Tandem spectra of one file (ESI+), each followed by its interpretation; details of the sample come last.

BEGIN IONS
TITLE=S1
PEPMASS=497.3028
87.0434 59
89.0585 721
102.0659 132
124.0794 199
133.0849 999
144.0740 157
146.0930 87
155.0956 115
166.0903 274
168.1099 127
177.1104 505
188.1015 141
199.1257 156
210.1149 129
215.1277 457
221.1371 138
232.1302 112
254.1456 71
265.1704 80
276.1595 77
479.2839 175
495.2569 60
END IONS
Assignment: By mass alone: 89.0585 C4H9O2+, 87.0434 C4H7O2+. No confident formula. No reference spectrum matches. It comes off at 3.9 min.

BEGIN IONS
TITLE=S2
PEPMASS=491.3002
87.0429 96 C4H7O2+
89.0582 780
102.0662 332
111.0734 76
124.0814 178
131.0694 79 C6H11O3+
133.0848 999
134.0925 79
144.0766 130
146.0939 104
155.0996 301
164.1039 62
168.1080 54
177.1114 652
188.1055 76
199.1262 76
219.1221 49 C10H19O5+
221.1392 183
243.1496 56
265.1651 53 C12H25O6+
283.1725 60
489.2315 192
END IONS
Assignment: Ion formula probably C28H43O7+. This scan alone may not settle the call. It comes off at 3.9 min.

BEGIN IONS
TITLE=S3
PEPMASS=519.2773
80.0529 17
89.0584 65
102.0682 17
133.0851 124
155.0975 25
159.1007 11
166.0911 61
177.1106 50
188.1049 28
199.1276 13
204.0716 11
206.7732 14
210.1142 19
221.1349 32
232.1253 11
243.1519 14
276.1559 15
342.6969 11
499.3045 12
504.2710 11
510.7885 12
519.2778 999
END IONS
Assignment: Ion formula probably C25H43O11+. This scan alone may not settle the call. It comes off at 3.9 min.

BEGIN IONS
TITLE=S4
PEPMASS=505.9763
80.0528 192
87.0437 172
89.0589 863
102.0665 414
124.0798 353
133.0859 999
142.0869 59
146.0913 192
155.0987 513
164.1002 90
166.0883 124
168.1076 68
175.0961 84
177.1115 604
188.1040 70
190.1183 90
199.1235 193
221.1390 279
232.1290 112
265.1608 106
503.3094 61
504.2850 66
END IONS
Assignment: By mass alone: 146.0913 C5H12N3O2+, 142.0869 C7H12NO2+, 89.0589 C4H9O2+, 87.0437 C4H7O2+. No confident formula. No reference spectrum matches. It comes off at 3.9 min.

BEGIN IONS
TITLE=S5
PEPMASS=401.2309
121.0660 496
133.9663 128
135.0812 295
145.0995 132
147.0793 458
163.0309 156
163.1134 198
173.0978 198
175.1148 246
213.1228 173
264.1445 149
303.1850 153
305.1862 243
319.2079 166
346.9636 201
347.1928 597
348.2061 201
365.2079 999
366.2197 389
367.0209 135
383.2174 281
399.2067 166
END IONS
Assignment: The ion is C24H33O5+. This scan alone may not settle the call. Much of the strong signal is not assigned to this ion. It comes off at 3.9 min.

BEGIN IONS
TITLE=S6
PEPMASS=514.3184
80.0516 124
89.0580 999
124.0805 104
133.0859 739 C6H13O3+
144.0721 222
146.0959 166
175.0968 124 C8H15O4+
177.1132 386
199.1258 247
210.1114 99 C11H16NO3+
215.1292 888 C14H17NO+•
216.1306 99
221.1388 230 C10H21O5+
232.1298 166
259.1495 218
265.1575 101 C19H21O+
303.1800 111
317.7046 116
479.2831 190 C23H43O10+ (H2O + NH3 lost)
497.2959 257 C23H45O11+ (NH3 lost)
511.9557 99
514.3187 250 C23H48NO11+ precursor
END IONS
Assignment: The ion is C23H48NO11+. It comes off at 3.9 min.

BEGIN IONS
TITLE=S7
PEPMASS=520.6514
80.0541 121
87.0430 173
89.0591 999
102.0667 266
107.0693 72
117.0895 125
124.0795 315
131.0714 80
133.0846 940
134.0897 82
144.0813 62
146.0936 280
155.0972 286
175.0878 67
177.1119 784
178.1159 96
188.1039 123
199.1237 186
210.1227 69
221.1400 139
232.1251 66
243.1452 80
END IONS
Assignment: By mass alone: 144.0813 C10H10N+, 107.0693 C4H11O3+, 89.0591 C4H9O2+, 87.0430 C4H7O2+. No confident formula. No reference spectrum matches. It comes off at 3.9 min.

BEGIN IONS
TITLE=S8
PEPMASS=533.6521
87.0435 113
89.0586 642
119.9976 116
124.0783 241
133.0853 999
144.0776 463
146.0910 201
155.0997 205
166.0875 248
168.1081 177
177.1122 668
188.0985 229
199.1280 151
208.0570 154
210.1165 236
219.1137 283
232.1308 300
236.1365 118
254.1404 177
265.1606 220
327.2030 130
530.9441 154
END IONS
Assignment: By mass alone: 89.0586 C4H9O2+, 87.0435 C4H7O2+. No confident formula. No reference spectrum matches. It comes off at 3.9 min.

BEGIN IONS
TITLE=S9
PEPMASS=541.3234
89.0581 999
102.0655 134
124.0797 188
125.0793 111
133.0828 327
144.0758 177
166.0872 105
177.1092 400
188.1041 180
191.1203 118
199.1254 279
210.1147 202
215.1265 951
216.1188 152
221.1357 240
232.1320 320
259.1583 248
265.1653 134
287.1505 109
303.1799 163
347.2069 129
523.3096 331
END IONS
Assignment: The ion is C25H49O12+. This scan alone may not settle the call. Much of the strong signal is not assigned to this ion. It comes off at 3.9 min.

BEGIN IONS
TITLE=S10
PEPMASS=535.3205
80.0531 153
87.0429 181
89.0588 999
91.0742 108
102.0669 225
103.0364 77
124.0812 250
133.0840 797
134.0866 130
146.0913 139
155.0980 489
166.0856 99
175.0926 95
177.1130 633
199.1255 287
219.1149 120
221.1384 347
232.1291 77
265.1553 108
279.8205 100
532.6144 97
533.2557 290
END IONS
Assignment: By mass alone: 146.0913 C5H12N3O2+, 91.0742 C4H11O2+, 89.0588 C4H9O2+, 87.0429 C4H7O2+. No confident formula. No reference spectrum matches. It comes off at 3.9 min.

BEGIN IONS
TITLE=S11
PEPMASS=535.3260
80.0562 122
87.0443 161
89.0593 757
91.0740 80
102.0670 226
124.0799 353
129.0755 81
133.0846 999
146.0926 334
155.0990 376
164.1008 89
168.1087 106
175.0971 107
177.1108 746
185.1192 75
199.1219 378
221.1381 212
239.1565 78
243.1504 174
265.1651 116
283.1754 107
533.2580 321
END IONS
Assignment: By mass alone: 89.0593 C4H9O2+, 87.0443 C4H7O2+. No confident formula. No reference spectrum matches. It comes off at 3.9 min.

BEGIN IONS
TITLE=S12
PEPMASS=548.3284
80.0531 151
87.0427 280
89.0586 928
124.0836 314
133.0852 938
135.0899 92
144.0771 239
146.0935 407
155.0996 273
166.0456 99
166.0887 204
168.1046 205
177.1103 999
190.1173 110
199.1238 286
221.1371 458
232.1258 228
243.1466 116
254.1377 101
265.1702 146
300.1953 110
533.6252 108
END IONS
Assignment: Ion formula probably C23H50NO13+. This scan alone may not settle the call. It comes off at 4.0 min.

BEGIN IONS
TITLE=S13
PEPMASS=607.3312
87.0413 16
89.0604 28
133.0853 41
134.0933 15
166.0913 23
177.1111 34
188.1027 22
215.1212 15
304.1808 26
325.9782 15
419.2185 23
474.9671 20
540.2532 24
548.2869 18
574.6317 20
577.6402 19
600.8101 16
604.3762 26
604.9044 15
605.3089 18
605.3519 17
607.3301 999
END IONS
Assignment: The ion is C29H51O13+. This scan alone may not settle the call. It comes off at 4.0 min.

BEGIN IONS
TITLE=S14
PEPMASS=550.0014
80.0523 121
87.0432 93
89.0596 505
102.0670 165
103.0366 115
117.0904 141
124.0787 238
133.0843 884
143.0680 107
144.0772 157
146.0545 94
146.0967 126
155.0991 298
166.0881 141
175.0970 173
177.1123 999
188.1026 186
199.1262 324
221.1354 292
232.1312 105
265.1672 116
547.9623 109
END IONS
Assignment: By mass alone: 146.0967 C10H12N+, 89.0596 C4H9O2+, 87.0432 C4H7O2+. No confident formula. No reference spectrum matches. It comes off at 4.0 min.

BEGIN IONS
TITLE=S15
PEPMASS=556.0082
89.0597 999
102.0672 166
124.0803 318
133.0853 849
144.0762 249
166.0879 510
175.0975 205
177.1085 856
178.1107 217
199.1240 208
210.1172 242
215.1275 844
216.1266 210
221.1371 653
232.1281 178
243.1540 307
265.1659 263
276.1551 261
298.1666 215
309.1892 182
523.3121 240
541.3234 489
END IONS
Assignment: By mass alone: 144.0762 C5H10N3O2+, 89.0597 C4H9O2+. No confident formula. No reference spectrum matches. It comes off at 4.0 min.

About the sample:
Source: Homo sapiens
Instrument: maXis
Preparation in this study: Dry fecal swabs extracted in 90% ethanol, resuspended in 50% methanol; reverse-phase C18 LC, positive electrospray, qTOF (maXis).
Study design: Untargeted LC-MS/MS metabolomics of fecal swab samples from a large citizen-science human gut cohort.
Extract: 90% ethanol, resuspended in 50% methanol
Material: feces
Clinical group: unhealthy (not otherwise specified)
Dataset: AmericanGut3K dataset
Repository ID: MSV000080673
